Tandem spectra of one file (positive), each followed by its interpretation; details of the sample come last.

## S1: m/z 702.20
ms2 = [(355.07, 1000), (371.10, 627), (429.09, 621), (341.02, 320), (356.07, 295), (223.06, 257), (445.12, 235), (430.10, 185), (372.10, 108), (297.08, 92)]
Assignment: Likely siloxane background ion. Confidence 0.95. Elutes at 792 s.

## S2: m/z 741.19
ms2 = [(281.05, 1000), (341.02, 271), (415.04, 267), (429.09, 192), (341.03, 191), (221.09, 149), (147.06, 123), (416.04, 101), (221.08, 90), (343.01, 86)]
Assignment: Likely siloxane background ion. This scan alone may not settle the call. Confidence 0.93. Elutes at 822 s.

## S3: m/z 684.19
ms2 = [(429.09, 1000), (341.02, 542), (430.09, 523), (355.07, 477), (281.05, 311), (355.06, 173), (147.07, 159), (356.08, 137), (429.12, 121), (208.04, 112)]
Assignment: Likely siloxane background ion. Confidence 0.95. Elutes at 849 s.

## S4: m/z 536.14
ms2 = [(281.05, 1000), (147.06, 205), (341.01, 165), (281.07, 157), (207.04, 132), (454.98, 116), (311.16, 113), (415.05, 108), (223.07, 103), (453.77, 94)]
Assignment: Likely siloxane background ion. This scan alone may not settle the call. Confidence 0.93. Elutes at 879 s.

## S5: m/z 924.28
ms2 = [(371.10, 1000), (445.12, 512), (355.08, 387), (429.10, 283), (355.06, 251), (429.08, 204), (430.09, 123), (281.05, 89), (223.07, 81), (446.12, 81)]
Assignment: Likely siloxane background ion. This scan alone may not settle the call. Confidence 0.89. Elutes at 894 s.

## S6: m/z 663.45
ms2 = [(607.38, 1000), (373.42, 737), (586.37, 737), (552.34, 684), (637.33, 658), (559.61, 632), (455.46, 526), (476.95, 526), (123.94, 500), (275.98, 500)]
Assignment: Ion formula probably C42H64O4P+. This scan alone may not settle the call. Elutes at 957 s.

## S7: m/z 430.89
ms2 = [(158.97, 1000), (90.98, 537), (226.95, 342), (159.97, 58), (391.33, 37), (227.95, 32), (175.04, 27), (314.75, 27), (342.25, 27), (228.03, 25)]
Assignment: Reads as salt cluster ion (C3H6O11S2F3Na4+). Confidence 0.92. Elutes at 990 s.

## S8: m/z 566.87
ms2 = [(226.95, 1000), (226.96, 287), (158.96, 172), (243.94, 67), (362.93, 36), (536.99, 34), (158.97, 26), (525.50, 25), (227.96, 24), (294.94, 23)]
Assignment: Likely inorganic or metal-containing ion. Confidence 0.80. Elutes at 990 s.

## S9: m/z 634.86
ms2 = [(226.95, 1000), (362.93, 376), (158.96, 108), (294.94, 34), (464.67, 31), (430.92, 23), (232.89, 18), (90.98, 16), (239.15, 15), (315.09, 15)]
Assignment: Likely inorganic or metal-containing ion. Confidence 0.80. Elutes at 991 s.

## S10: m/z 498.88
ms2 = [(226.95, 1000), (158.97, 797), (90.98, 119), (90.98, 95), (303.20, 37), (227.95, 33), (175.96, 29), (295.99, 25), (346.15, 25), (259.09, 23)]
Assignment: Likely inorganic or metal-containing ion. Confidence 0.80. Elutes at 991 s.

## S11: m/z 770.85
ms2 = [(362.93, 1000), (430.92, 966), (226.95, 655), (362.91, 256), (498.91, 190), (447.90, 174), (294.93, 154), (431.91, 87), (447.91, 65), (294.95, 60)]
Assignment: Reads as salt cluster ion (C11H7O18F6Na10+). Confidence 0.90. Elutes at 992 s.

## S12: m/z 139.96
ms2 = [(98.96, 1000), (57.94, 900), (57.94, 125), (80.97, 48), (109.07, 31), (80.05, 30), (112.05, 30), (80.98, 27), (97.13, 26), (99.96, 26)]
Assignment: Likely inorganic or metal-containing ion. Confidence 0.80. Elutes at 993 s.

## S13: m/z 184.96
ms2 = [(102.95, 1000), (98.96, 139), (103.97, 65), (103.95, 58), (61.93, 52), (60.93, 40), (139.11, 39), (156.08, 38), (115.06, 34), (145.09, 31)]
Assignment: Likely inorganic or metal-containing ion. Confidence 0.80. Elutes at 993 s.

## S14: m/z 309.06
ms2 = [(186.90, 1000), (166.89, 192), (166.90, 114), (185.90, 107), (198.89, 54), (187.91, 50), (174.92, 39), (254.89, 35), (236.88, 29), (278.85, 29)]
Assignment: Likely inorganic or metal-containing ion. Confidence 0.80. Elutes at 994 s.

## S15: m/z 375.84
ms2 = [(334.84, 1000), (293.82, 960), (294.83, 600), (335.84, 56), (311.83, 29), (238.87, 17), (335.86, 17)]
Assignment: Likely inorganic or metal-containing ion. Confidence 0.80. Elutes at 995 s.

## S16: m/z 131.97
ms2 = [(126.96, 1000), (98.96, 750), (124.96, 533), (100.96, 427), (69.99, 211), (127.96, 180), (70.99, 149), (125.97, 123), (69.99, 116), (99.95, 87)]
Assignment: Likely inorganic or metal-containing ion. Confidence 0.80. Elutes at 996 s.

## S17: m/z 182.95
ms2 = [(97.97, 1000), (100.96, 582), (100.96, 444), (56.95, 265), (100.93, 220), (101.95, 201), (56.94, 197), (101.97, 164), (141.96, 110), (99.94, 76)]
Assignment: Likely inorganic or metal-containing ion. Confidence 0.65. Elutes at 997 s.

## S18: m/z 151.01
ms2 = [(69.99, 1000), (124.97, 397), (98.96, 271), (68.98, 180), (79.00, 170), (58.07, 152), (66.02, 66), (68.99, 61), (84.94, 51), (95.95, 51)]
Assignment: Likely inorganic or metal-containing ion. Confidence 0.80. Elutes at 998 s.

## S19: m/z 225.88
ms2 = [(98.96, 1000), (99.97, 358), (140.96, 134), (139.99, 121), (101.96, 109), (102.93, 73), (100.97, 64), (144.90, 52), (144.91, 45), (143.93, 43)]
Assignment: Likely inorganic or metal-containing ion. Confidence 0.65. Elutes at 1002 s.

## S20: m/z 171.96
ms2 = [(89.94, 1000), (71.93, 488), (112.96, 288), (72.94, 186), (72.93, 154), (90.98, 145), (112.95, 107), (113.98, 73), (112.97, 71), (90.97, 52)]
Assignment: Likely inorganic or metal-containing ion. Confidence 0.80. Elutes at 1002 s.

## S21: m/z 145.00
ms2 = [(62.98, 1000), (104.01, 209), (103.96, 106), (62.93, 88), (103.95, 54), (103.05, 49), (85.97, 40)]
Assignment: Likely inorganic or metal-containing ion. Confidence 0.80. Elutes at 1004 s.

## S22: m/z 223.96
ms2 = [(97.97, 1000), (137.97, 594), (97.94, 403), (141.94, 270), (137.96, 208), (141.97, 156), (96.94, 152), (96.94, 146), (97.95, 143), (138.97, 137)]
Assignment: Likely inorganic or metal-containing ion. Confidence 0.65. Elutes at 1005 s.

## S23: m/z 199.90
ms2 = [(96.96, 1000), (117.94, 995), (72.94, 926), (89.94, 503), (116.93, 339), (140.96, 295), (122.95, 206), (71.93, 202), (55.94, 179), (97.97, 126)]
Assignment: Likely inorganic or metal-containing ion. Confidence 0.80. Elutes at 1008 s.

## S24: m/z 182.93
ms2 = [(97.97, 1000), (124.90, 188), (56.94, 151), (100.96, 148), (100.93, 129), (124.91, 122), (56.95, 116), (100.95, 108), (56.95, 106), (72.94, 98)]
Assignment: Likely inorganic or metal-containing ion. Confidence 0.80. Elutes at 1014 s.

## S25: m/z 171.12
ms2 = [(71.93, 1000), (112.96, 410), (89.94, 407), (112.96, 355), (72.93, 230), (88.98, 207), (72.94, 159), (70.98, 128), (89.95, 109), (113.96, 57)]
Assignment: Likely inorganic or metal-containing ion. Confidence 0.80. Elutes at 1020 s.

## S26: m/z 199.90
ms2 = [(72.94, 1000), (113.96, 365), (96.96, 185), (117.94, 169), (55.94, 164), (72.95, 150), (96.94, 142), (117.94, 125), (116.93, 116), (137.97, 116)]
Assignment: Likely inorganic or metal-containing ion. Confidence 0.65. Elutes at 1042 s.

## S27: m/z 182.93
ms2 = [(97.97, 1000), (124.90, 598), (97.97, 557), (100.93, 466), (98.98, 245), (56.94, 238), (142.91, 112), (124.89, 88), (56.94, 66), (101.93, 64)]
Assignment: Likely inorganic or metal-containing ion. Confidence 0.80. Elutes at 1097 s.

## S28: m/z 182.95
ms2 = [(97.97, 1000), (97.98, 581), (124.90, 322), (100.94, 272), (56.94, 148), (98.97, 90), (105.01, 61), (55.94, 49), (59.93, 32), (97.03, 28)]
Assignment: Likely inorganic or metal-containing ion. Confidence 0.80. Elutes at 1114 s.

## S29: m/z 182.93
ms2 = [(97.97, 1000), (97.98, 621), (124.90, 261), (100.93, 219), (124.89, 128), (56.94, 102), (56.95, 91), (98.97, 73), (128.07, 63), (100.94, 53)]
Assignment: Likely inorganic or metal-containing ion. Confidence 0.80. Elutes at 1147 s.

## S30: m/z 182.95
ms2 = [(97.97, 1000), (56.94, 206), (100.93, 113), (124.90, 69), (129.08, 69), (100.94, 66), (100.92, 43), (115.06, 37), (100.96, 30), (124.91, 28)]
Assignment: Likely inorganic or metal-containing ion. Confidence 0.80. Elutes at 1180 s.

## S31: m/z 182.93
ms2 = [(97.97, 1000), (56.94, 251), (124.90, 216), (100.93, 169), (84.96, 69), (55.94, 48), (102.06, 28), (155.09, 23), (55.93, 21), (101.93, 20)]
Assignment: Likely inorganic or metal-containing ion. Confidence 0.80. Elutes at 1197 s.

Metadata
Source given for the study: cover crops
Preparation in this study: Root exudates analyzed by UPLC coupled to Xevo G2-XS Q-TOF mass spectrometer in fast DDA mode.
This injection: material: root exudate
Dataset: CoverCrop RootExudates LCMS/MS DDA
Repository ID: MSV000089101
